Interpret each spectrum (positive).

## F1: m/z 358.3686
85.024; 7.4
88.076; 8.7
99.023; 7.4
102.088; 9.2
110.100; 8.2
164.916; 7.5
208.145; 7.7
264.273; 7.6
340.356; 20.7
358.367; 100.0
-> Tentative composition C22H48NO2+. RT 7.6 min.

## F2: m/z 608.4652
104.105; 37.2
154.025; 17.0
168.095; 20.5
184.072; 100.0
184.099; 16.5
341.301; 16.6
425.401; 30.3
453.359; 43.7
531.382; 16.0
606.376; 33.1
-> C32H67NO7P+; most likely C32H66NO7P as [M+H]+. No structure assigned. Class: Glycerophospholipids. Estimated probability 0.75. RT 8.0 min.
Peak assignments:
  154.025: C3H9NO4P+
  341.301: C21H41O3+
  531.382: C29H56O6P+ (loss of C3H11NO)

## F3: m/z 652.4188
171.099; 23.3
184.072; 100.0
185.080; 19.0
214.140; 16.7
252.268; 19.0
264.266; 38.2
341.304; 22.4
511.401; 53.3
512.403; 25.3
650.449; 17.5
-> Mass differences fit C2H8NO4P to 511.401. No confident formula. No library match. RT 8.1 min.

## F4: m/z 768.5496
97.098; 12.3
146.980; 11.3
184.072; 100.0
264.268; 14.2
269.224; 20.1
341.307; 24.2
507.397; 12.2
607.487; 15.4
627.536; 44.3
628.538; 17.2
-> Tentative composition C43H79NO8P+. Estimated probability 0.82. RT 8.2 min.
Peak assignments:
  264.268: C18H34N+
  269.224: C20H29+
  507.397: C31H56O3P+
  627.536: C41H71O4+ (loss of C2H8NO4P)

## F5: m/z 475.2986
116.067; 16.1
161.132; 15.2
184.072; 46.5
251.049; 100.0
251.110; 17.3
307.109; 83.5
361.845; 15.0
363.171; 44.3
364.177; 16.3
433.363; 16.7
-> By mass alone: 161.132 C12H17+. No confident formula. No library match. RT 8.2 min.

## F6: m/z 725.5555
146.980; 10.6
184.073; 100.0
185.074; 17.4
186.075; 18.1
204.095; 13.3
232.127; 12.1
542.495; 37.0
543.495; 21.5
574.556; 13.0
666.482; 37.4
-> A weak lead: SM 36:3;O3, C41H79N2O7P, [M+H-H2O]+. Estimated probability 0.55. RT 8.2 min.
Peak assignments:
  574.556: C38H72NO2+ (loss of C3H6NO4P)
  666.482: C38H69NO6P+ (loss of C3H9N)

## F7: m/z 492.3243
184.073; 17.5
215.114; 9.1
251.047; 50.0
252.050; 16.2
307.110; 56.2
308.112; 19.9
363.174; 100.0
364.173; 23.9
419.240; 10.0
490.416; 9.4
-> Tentative composition C28H47NO4P+. This ion alone may not settle the call. Estimated probability 0.75. RT 8.3 min.
Peak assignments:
  307.110: C16H20O4P+ (loss of C12H27N)
  363.174: C20H28O4P+ (loss of C8H19N)

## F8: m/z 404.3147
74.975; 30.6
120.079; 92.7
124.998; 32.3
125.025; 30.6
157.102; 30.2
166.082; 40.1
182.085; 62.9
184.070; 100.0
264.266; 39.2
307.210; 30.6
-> No confident formula. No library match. RT 8.8 min.

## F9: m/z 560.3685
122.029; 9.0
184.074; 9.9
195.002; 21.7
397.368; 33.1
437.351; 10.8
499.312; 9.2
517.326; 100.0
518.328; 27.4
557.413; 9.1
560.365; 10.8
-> A weak lead: LPE 22:0, C27H56NO7P, [M+Na]+. Estimated probability 0.50. RT 8.9 min.
Peak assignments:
  195.002: C3H9NaO6P+
  397.368: C25H49O3+ (loss of C2H7NNaO4P)
  499.312: C25H49NaO6P+ (loss of C2H7NO)
  517.326: C25H51NaO7P+ (loss of C2H5N)
  560.365: C27H56NNaO7P+ (precursor)

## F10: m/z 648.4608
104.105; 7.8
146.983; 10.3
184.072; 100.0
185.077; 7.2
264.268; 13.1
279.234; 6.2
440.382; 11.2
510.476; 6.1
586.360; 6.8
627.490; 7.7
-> Probably PC 26:1, C34H66NO8P, as [M+H]+. Estimated probability 0.75. RT 9.0 min.
Peak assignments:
  146.983: C4H4O4P+
  264.268: C18H34N+

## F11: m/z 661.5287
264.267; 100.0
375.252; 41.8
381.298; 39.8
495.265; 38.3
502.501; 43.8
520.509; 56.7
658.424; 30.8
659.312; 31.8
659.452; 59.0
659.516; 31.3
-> C36H74N2O6P+; most likely C36H73N2O6P as [M+H]+. No structure assigned. RT 9.2 min.

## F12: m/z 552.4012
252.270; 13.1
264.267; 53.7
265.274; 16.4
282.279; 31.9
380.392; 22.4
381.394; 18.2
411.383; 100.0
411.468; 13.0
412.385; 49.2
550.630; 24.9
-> Tentative composition C28H59NO7P+. Class: Glycerophospholipids. Estimated probability 0.82. RT 9.3 min.
Peak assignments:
  264.267: C18H34N+
  282.279: C18H36NO+
  411.383: C26H51O3+ (loss of C2H8NO4P)

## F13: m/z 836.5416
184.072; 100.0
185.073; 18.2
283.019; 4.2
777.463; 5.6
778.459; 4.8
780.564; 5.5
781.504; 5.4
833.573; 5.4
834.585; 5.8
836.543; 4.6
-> C46H79NO10P+; most likely C46H78NO10P as [M+H]+. No structure assigned. Class: Glycerophospholipids. Estimated probability 0.82. RT 9.4 min.
Chance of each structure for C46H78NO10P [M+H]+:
  CCCc1oc(CCCCCCCCC(=O)OC(COC(=O)CCCC=CCC=CCC=CCC=CCCCCCO)COP(=O)([O-])OCC[N+](C)(C)C)c(C)c1C (14%)
  CCCc1oc(CCCCCCCCC(=O)OCC(COP(=O)([O-])OCC[N+](C)(C)C)OC(=O)CCCC=CCC=CCC=CCC=CCCCCCO)c(C)c1C (13%)
  other (73%)
Peak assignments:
  283.019: C8H12O9P+
  777.463: C43H70O10P+ (loss of C3H9N)
  778.459: C42H69NO10P+ (loss of C4H10)
  781.504: C43H74O10P+ (loss of C3H5N)
  836.543: C46H79NO10P+ (precursor)

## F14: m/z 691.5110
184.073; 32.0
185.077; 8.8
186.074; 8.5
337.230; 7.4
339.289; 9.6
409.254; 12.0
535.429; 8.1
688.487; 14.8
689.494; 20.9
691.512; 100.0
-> No confident formula. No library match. RT 9.5 min.

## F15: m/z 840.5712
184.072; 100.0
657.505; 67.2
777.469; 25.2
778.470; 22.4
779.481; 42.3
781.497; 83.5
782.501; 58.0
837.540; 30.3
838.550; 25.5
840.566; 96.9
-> Tentative composition C44H84NNaO10P+. Class: Glycerophospholipids. Estimated probability 0.81. RT 9.6 min.
Peak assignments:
  781.497: C41H75NaO10P+ (loss of C3H9N)
  840.566: C44H84NNaO10P+ (precursor)

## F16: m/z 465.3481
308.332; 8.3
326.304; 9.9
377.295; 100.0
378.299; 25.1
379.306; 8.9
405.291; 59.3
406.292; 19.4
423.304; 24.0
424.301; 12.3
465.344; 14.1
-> No confident formula. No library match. RT 9.7 min.

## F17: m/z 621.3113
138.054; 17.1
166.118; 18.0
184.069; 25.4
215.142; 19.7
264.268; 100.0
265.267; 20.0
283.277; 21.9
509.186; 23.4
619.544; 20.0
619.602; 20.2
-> Ion formula C33H51O7P2+; adduct and structure open. This scan alone may not settle the call. Much of the strong signal is not assigned to this ion. RT 9.8 min.

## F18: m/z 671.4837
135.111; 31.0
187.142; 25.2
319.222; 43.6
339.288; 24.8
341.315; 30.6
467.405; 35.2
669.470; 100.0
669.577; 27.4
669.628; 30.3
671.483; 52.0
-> By mass alone: 135.111 C5H15N2O2+. No confident formula. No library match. RT 9.9 min.

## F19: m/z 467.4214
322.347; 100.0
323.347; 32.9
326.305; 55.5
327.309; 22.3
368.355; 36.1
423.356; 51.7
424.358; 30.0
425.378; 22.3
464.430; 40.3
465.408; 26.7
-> Candidate ion formulas, none certain: C28H55N2O3+ (45% of fragment height). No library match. RT 10.2 min.

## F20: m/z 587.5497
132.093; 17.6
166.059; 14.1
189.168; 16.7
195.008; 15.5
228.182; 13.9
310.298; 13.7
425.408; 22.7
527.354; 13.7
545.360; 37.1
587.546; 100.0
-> Tentative composition C36H72N2NaO2+. This ion alone may not settle the call. RT 10.4 min.

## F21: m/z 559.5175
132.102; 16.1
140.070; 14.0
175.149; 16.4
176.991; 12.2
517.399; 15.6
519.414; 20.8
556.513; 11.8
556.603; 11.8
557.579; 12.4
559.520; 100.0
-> Tentative composition C34H68N2NaO2+. This ion alone may not settle the call. RT 10.5 min.

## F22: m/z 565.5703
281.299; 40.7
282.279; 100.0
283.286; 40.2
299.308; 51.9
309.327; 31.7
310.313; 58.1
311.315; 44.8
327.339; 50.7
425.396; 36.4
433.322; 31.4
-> Ion formula C36H73N2O2+; adduct and structure open. This scan alone may not settle the call. Much of the strong signal is not assigned to this ion. RT 10.5 min.

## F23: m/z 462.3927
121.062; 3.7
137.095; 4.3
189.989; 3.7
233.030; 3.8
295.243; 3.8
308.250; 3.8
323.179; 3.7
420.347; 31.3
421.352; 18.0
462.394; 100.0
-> Tentative composition C27H53NNaO3+. This ion alone may not settle the call. Estimated probability 0.88. RT 10.5 min.
Peak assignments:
  121.062: C6H10NaO+
  137.095: C9H13O+
  420.347: C24H47NNaO3+ (loss of C3H6)
  462.394: C27H53NNaO3+ (precursor)

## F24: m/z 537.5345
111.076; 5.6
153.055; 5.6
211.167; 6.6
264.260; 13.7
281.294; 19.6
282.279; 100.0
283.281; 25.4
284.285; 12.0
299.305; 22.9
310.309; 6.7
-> Tentative composition C34H69N2O2+. Estimated probability 0.58. RT 10.7 min.
Chance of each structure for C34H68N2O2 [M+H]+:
  N-[2-(hexadecanoylamino)ethyl]hexadecanamide, CCCCCCCCCCCCCCCC(=O)NCCNC(=O)CCCCCCCCCCCCCCC (29%)
  other (71%)
Peak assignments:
  211.167: C13H23O2+
  281.294: C18H37N2+
  282.279: C18H36NO+
  299.305: C18H39N2O+
  310.309: C20H40NO+

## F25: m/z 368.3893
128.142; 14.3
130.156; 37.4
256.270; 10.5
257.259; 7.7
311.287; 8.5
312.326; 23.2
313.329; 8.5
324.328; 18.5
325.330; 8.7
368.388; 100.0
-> Tentative composition C24H50NO+. This scan alone may not settle the call. RT 11.0 min.

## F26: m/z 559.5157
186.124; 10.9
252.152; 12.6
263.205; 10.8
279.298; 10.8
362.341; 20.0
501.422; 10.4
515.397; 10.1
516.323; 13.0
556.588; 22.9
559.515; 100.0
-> Tentative composition C34H68N2NaO2+. This ion alone may not settle the call. RT 11.1 min.

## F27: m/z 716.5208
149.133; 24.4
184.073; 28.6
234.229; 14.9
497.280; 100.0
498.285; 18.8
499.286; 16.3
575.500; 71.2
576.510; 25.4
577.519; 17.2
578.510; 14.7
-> Tentative composition C39H75NO8P+. RT 11.2 min.

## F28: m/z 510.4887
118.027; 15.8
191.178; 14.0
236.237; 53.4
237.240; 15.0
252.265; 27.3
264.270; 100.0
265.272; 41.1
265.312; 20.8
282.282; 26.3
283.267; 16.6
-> Probably Cer 32:1;O2, C32H63NO3, as [M+H]+. Much of the strong signal is not assigned to this ion. RT 11.4 min.

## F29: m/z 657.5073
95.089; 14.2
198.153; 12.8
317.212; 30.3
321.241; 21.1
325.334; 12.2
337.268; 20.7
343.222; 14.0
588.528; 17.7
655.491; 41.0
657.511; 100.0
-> Tentative composition C39H70NaO6+. RT 11.6 min.

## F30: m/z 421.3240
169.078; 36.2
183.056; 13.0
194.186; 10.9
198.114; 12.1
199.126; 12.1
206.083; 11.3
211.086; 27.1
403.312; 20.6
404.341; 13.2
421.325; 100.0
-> Mass differences fit H2O to 403.312. Candidate ion formulas, none certain: C25H45N2OS+ (55% of fragment height). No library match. RT 11.6 min.

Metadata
Species named by the depositors: Homo sapiens
Acquired on: maXis
Preparation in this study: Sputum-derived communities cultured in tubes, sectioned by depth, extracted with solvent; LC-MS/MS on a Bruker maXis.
Run details: material: sputum culture section; treatment: tobramycin
Data set: 3D WinCF Tubes
